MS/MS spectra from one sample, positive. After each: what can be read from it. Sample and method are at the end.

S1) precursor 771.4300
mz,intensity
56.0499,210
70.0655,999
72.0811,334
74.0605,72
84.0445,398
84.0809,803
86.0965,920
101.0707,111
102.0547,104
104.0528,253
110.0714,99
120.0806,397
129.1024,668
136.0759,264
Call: Small ions: 136.0759 C8H10NO+, 129.1024 C6H13N2O+, 120.0806 C8H10N+, 110.0714 C5H8N3+, 102.0547 C4H8NO2+, 101.0707 C4H9N2O+, 86.0965 C5H12N+, 84.0809 C5H10N+, 84.0445 C4H6NO+, 74.0605 C3H8NO+, 72.0811 C4H10N+, 70.0655 C4H8N+, 56.0499 C3H6N+. Possible markers: 136.0759 (tyrosine immonium), 120.0806 (phenylalanine immonium), 86.0965 (leucine or isoleucine immonium). tR 227 s.

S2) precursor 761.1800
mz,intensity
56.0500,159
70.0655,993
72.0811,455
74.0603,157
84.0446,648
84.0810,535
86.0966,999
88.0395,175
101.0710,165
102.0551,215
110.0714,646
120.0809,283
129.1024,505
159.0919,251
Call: Small ions: 159.0919 C10H11N2+, 129.1024 C6H13N2O+, 120.0809 C8H10N+, 110.0714 C5H8N3+, 102.0551 C4H8NO2+, 101.0710 C4H9N2O+, 88.0395 C3H6NO2+, 86.0966 C5H12N+, 84.0810 C5H10N+, 84.0446 C4H6NO+, 74.0603 C3H8NO+, 72.0811 C4H10N+, 70.0655 C4H8N+, 56.0500 C3H6N+. Possible markers: 159.0919 (tryptophan immonium), 120.0809 (phenylalanine immonium), 110.0714 (histidine immonium). tR 240 s.

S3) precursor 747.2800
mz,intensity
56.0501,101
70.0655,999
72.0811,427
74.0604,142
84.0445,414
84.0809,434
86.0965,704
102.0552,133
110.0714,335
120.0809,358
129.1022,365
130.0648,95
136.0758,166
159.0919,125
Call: Ranked ion formulas (unconfirmed): C37H43N6O9S+ (100% of fragment height). Small ions: 159.0919 C10H11N2+, 136.0758 C8H10NO+, 130.0648 C9H8N+, 129.1022 C6H13N2O+, 120.0809 C8H10N+, 110.0714 C5H8N3+, 102.0552 C4H8NO2+, 86.0965 C5H12N+, 84.0809 C5H10N+, 84.0445 C4H6NO+, 74.0604 C3H8NO+, 72.0811 C4H10N+, 70.0655 C4H8N+, 56.0501 C3H6N+. Possible markers: 136.0758 (tyrosine immonium), 120.0809 (phenylalanine immonium), 110.0714 (histidine immonium). tR 265 s.

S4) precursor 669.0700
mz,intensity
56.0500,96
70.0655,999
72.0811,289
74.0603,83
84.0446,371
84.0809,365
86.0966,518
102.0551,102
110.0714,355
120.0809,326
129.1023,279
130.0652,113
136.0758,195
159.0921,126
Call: Small ions: 159.0921 C10H11N2+, 136.0758 C8H10NO+, 130.0652 C9H8N+, 129.1023 C6H13N2O+, 120.0809 C8H10N+, 110.0714 C5H8N3+, 102.0551 C4H8NO2+, 86.0966 C5H12N+, 84.0809 C5H10N+, 84.0446 C4H6NO+, 74.0603 C3H8NO+, 72.0811 C4H10N+, 70.0655 C4H8N+, 56.0500 C3H6N+. Possible markers: 136.0758 (tyrosine immonium), 120.0809 (phenylalanine immonium), 110.0714 (histidine immonium). tR 267 s.

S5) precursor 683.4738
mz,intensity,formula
55.0548,91,C4H7+
56.0500,78,C3H6N+
69.0704,104,C5H9+
70.0655,927,C4H8N+
72.0811,569,C4H10N+
84.0446,402,C4H6NO+
84.0810,521,C5H10N+
86.0967,999,C5H12N+
102.0553,118,C4H8NO2+
110.0715,251,C5H8N3+
120.0810,412,C8H10N+
129.1023,384,C6H13N2O+
136.0759,230,C8H10NO+
159.0919,99,C10H11N2+
Call: Best ion formula, uncertain: C39H63N4O6+. (p = 0.76). tR 286 s.

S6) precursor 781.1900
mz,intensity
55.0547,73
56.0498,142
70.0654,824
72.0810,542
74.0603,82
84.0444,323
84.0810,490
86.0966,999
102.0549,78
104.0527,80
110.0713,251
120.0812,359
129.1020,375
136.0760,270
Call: Small ions: 136.0760 C8H10NO+, 129.1020 C6H13N2O+, 120.0812 C8H10N+, 110.0713 C5H8N3+, 102.0549 C4H8NO2+, 86.0966 C5H12N+, 84.0810 C5H10N+, 84.0444 C4H6NO+, 74.0603 C3H8NO+, 72.0810 C4H10N+, 70.0654 C4H8N+, 56.0498 C3H6N+, 55.0547 C4H7+. Possible markers: 136.0760 (tyrosine immonium), 120.0812 (phenylalanine immonium), 110.0713 (histidine immonium). tR 325 s.

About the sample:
Source: Mus musculus
Instrument: Q Exactive
Method: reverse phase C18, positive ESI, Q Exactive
Extract: methanol-water (1:1)
Material: liver
Title: ABX 3D Mouse Plates 1-16
MassIVE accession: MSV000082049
